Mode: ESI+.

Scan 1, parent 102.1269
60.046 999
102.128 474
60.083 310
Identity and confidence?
Ion formula probably C6H16N+. Much of the strong signal is not assigned to this ion. RT = 177 s

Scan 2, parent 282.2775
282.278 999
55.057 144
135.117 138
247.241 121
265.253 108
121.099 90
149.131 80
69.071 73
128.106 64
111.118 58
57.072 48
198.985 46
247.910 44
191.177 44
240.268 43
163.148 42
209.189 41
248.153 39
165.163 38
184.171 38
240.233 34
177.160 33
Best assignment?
Ion formula probably C18H36NO+. RT = 177 s

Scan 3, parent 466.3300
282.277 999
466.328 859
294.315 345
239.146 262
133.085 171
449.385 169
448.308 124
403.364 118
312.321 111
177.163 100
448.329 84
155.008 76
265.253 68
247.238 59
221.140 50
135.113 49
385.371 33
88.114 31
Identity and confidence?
C23H49NO6P+; most likely C23H48NO6P as [M+H]+. No structure assigned. This scan alone may not settle the call. Estimated probability 0.82. RT = 178 s.
Peak assignments: 466.328 C23H49NO6P+ (precursor); 294.315 C20H40N+ (loss of C3H9O6P); 282.277 C18H36NO+ (loss of C5H13O5P); 265.253 C18H33O+; 177.163 C13H21+

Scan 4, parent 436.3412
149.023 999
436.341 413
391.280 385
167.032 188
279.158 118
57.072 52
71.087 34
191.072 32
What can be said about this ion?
Ion formula probably C26H46NO4+. This scan alone may not settle the call. Estimated probability 0.77. RT = 179 s.
Peak assignments: 436.341 C26H46NO4+ (precursor); 279.158 C16H23O4+ (loss of C10H23N); 149.023 C8H5O3+

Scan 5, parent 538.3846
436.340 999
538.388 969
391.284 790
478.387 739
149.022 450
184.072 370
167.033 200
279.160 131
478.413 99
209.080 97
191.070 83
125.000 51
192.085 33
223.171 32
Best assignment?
C27H57NO7P+; most likely C27H56NO7P as [M+H]+. No structure assigned. Likely class: Glycerophospholipids. This scan alone may not settle the call. Estimated probability 0.89. RT = 180 s.
Peak assignments: 538.388 C27H57NO7P+ (precursor); 436.340 C26H46NO4+ (loss of CH11O3P); 391.284 C24H39O4+ (loss of C3H18NO3P); 279.160 C16H23O4+; 209.080 C11H13O4+; 191.070 C11H11O3+; 184.072 C5H15NO4P+; 167.033 C8H7O4+; 149.022 C8H5O3+; 125.000 C2H6O4P+

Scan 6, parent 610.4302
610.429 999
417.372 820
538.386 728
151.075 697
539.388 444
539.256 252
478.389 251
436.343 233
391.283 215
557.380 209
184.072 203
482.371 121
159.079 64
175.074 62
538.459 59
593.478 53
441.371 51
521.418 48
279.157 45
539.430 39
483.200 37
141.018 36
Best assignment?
Ion formula probably C34H60NO8+. Estimated probability 0.60. RT = 181 s.
Peak assignments: 610.429 C34H60NO8+ (precursor); 557.380 C34H53O6+ (loss of 2 H2O + NH3); 539.430 C32H59O6+ (loss of C2HNO2); 521.418 C32H57O5+ (loss of C2H3NO3); 482.371 C24H52NO8+ (loss of C10H8); 478.389 C29H52NO4+ (loss of C5H8O4); 441.371 C30H49O2+ (loss of C4H11NO6); 436.343 C26H46NO4+ (loss of C8H14O4); 417.372 C28H49O2+ (loss of C6H11NO6); 391.283 C24H39O4+; 184.072 C9H12O4+•; 175.074 C11H11O2+; 159.079 C11H11O+; 151.075 C9H11O2+; 141.018 C6H5O4+

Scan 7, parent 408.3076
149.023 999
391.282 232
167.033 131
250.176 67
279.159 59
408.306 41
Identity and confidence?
C24H42NO4+; most likely C24H38O4 as [M+NH4]+. No structure assigned. Likely class: Benzene and substituted derivatives. Estimated probability 0.87. RT = 182 s.
Possible structures for C24H38O4 [M+NH4]+ (probability): Bis(2-ethylhexyl) terephthalate, CCCCC(CC)COC(=O)c1ccc(C(=O)OCC(CC)CCCC)cc1, p=0.30; bis(2-ethylhexyl) benzene-1,3-dicarboxylate, CCCCC(CC)COC(=O)c1cccc(C(=O)OCC(CC)CCCC)c1, p=0.09; dioctyl benzene-1,4-dicarboxylate, CCCCCCCCOC(=O)c1ccc(C(=O)OCCCCCCCC)cc1, p=0.06; bis(6-methylheptyl) benzene-1,3-dicarboxylate, CC(C)CCCCCOC(=O)c1cccc(C(=O)OCCCCCC(C)C)c1, p=0.04; dioctyl benzene-1,3-dicarboxylate, CCCCCCCCOC(=O)c1cccc(C(=O)OCCCCCCCC)c1, p=0.04; none of these, p=0.47
Peak assignments: 408.306 C24H42NO4+ (precursor); 391.282 C24H39O4+ (loss of NH3); 279.159 C16H23O4+ (loss of C8H19N); 167.033 C8H7O4+; 149.023 C8H5O3+

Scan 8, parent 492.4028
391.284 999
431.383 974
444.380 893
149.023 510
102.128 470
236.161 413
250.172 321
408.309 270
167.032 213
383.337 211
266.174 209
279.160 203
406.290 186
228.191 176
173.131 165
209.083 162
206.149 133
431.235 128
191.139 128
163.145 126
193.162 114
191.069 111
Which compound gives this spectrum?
Ion formula probably C30H54NO4+. The call may need more than this one scan. RT = 183 s

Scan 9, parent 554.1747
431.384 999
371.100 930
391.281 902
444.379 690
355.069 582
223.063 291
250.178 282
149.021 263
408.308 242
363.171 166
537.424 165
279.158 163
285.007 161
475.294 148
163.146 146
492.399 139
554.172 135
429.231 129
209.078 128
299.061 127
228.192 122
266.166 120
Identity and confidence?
Ion formula probably C26H30FN3NaO6S+. This scan alone may not settle the call. RT = 183 s

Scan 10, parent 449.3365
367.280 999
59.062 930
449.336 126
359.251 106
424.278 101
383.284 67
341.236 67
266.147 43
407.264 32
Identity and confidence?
Composition C26H45N2O4+; not identified further. This ion alone may not settle the call. Much of the strong signal is not assigned to this ion. RT = 185 s

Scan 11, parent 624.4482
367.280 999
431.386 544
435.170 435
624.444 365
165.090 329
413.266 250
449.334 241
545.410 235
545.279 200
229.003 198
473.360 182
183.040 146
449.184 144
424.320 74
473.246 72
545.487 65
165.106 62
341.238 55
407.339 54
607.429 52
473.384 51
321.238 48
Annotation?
Composition C35H62NO8+; not identified further. This scan alone may not settle the call. Much of the strong signal is not assigned to this ion. RT = 186 s

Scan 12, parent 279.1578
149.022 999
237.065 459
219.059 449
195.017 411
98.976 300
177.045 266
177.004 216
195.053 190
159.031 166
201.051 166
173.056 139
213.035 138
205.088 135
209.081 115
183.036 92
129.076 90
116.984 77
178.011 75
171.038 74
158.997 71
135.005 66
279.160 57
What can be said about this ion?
C16H23O4+; most likely C16H22O4 as [M+H]+. No structure assigned. Much of the strong signal is not assigned to this ion. RT = 188 s

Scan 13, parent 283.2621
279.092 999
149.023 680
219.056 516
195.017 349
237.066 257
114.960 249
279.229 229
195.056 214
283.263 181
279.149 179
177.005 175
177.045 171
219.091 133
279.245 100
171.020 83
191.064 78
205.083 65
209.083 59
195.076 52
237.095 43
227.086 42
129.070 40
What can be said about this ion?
Ion formula probably C18H35O2+. This scan alone may not settle the call. Much of the strong signal is not assigned to this ion. RT = 188 s

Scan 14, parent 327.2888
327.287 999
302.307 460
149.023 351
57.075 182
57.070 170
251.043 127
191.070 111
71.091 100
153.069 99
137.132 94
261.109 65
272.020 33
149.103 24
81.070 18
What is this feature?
Ion formula probably C20H39O3+. This scan alone may not settle the call. RT = 190 s

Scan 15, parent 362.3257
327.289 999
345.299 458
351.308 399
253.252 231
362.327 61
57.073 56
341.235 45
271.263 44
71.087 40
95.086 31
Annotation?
Likely the lipid MG 17:0 (C20H40O4, [M+NH4]+). Estimated probability 0.81. RT = 190 s.
Peak assignments: 362.327 C20H44NO4+ (precursor); 345.299 C20H41O4+ (loss of NH3); 327.289 C20H39O3+ (loss of H2O + NH3); 271.263 C17H35O2+ (loss of C3H9NO2); 253.252 C17H33O+ (loss of C3H11NO3)

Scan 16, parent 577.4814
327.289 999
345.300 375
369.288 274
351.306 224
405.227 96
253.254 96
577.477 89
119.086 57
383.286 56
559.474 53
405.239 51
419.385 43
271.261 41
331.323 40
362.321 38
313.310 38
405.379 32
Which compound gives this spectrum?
Ion formula probably C36H65O5+. This ion alone may not settle the call. Estimated probability 0.76. RT = 191 s.
Peak assignments: 577.477 C36H65O5+ (precursor); 559.474 C36H63O4+ (loss of H2O); 345.300 C20H41O4+; 327.289 C20H39O3+; 253.254 C17H33O+; 119.086 C9H11+

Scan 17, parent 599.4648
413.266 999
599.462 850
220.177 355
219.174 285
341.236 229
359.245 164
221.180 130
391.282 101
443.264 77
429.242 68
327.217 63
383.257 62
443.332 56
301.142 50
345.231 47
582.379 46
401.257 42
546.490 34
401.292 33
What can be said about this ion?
Ion formula probably C36H64NaO5+. This ion alone may not settle the call. Estimated probability 0.76. RT = 193 s.
Peak assignments: 599.462 C36H64NaO5+ (precursor); 413.266 C24H38NaO4+ (loss of C12H26O); 383.257 C23H36NaO3+; 327.217 C18H31O5+; 219.174 C15H23O+

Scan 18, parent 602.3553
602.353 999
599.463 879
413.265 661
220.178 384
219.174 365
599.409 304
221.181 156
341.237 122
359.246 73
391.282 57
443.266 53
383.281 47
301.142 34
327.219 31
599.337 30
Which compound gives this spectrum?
Composition C34H49N3NaO5+; not identified further. This scan alone may not settle the call. RT = 193 s

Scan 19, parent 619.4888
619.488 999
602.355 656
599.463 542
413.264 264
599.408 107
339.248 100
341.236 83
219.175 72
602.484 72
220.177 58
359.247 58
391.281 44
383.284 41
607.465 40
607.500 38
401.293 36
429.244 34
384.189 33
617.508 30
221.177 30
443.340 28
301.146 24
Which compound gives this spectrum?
Ion formula probably C36H68NaO6+. This ion alone may not settle the call. RT = 193 s

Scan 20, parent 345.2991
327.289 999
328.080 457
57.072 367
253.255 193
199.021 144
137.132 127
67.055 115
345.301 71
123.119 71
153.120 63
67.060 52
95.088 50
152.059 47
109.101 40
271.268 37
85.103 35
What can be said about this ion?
C20H41O4+; most likely C20H40O4 as [M+H]+. No structure assigned. Likely class: Glycerolipids. This scan alone may not settle the call. Estimated probability 0.91. RT = 197 s.
Peak assignments: 345.301 C20H41O4+ (precursor); 327.289 C20H39O3+ (loss of H2O); 137.132 C10H17+; 109.101 C8H13+; 67.055 C5H7+

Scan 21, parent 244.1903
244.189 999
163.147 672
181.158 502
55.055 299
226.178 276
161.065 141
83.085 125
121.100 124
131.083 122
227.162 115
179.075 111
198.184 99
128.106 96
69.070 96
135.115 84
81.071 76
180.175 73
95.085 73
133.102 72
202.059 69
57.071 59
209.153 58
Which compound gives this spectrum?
Composition C13H26NO3+; not identified further. This scan alone may not settle the call. RT = 200 s

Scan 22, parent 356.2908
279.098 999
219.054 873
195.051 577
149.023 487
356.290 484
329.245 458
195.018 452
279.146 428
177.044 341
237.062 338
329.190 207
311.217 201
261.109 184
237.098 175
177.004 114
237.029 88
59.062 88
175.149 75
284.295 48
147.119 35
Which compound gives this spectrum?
Ion formula probably C22H39NNaO+. This ion alone may not settle the call. Much of the strong signal is not assigned to this ion. RT = 203 s

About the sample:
Organism: Homo sapiens
Material: plasma
Data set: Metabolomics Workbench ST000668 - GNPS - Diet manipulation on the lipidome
Keywords: Metabolomics Workbench, ST000668, MS analysis
